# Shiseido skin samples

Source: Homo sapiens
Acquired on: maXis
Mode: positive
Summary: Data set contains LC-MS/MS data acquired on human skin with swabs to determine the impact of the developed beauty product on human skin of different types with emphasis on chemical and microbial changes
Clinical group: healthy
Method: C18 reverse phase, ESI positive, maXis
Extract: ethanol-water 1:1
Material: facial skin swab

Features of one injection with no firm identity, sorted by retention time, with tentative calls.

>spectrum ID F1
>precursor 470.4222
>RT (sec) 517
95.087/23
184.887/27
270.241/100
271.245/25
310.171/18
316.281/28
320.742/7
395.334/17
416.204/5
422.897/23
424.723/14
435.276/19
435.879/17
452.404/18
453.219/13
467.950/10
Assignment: Best ion formula, uncertain: C28H56NO4+.

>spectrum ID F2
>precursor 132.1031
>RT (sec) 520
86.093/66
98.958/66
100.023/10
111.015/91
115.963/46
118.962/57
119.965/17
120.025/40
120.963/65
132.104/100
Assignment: Composition C6H14NO2+; not identified further. A better scan would help confirm this. Some main peaks are unassigned, so the spectrum may be mixed.

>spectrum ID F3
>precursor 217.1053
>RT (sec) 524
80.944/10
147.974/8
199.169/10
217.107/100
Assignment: Likely inorganic or metal-containing ion. A better scan would help confirm this.

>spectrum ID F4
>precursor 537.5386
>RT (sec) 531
174.016/6
175.013/4
176.069/4
177.166/4
204.899/4
226.955/5
252.881/6
281.292/23 C18H37N2+
282.278/100 C18H36NO+
283.280/34
283.324/3
284.282/6
299.299/19
445.741/4
477.290/4
499.265/7
534.258/5
537.531/52 C34H69N2O2+ precursor
Assignment: Tentatively N-[2-(hexadecanoylamino)ethyl]hexadecanamide, CCCCCCCCCCCCCCCC(=O)NCCNC(=O)CCCCCCCCCCCCCCC or a related isomer (C34H68N2O2, [M+H]+). A better scan would help confirm this.
Candidates for C34H68N2O2 [M+H]+, with the chance of each: N-[2-(hexadecanoylamino)ethyl]hexadecanamide, CCCCCCCCCCCCCCCC(=O)NCCNC(=O)CCCCCCCCCCCCCCC, p=0.70; not listed, p=0.30

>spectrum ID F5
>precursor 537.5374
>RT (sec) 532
184.890/2
228.952/2
249.146/2
281.294/17 C18H37N2+
281.333/2
282.281/79 C18H36NO+
283.285/16
284.266/2
299.305/28 C18H39N2O+
300.306/2
301.320/2
302.355/2
327.332/2
422.718/2
477.316/3
495.315/2
508.693/2
537.534/100 C34H69N2O2+ precursor
Assignment: Tentatively N-[2-(hexadecanoylamino)ethyl]hexadecanamide, CCCCCCCCCCCCCCCC(=O)NCCNC(=O)CCCCCCCCCCCCCCC or a related isomer (C34H68N2O2, [M+H]+). Class: Fatty Acyls.
Candidates for C34H68N2O2 [M+H]+, with the chance of each: N-[2-(hexadecanoylamino)ethyl]hexadecanamide, CCCCCCCCCCCCCCCC(=O)NCCNC(=O)CCCCCCCCCCCCCCC, p=0.66; not listed, p=0.34

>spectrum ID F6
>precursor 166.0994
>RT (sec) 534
123.092/12 C7H11N2+
124.087/44 C6H10N3+
125.071/20 C6H9N2O+
166.097/100 C8H12N3O+ precursor
Assignment: Best ion formula, uncertain: C8H12N3O+. A better scan would help confirm this.

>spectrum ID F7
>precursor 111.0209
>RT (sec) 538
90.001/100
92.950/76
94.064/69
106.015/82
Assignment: Best ion formula, uncertain: C2H8O3P+.

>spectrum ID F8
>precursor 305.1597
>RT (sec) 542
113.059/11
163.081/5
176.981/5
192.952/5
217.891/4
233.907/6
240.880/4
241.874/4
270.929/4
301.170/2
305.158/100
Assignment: Best ion formula, uncertain: C12H26NaO7+. This ion alone may not settle the call.

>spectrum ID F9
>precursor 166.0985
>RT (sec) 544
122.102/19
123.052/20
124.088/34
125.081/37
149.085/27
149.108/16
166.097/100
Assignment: Best ion formula, uncertain: C8H12N3O+. A better scan would help confirm this.

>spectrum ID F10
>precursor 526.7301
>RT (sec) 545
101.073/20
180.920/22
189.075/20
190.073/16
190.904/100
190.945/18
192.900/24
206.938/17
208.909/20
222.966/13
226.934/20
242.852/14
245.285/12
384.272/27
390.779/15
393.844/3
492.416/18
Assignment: Likely inorganic or metal-containing ion. A better scan would help confirm this.

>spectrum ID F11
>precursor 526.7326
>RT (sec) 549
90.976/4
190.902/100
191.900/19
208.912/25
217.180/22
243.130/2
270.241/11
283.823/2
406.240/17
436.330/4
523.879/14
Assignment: Likely inorganic or metal-containing ion. A better scan would help confirm this.

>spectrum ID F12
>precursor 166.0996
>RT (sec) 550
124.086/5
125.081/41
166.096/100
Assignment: Composition C8H12N3O+; not identified further. A better scan would help confirm this.

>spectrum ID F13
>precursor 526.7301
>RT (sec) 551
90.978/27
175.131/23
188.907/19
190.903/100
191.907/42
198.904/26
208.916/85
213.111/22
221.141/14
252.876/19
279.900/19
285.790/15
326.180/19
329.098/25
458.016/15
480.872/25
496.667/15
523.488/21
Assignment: Likely inorganic or metal-containing ion. A better scan would help confirm this.

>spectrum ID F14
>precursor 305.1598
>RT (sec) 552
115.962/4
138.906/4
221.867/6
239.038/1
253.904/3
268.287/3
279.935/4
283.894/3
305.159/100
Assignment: Best ion formula, uncertain: C12H26NaO7+. This ion alone may not settle the call.

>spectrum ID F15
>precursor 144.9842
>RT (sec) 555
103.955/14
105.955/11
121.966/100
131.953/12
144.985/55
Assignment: Best ion formula, uncertain: C5H2N2NaS+. Some main peaks are unassigned, so the spectrum may be mixed.
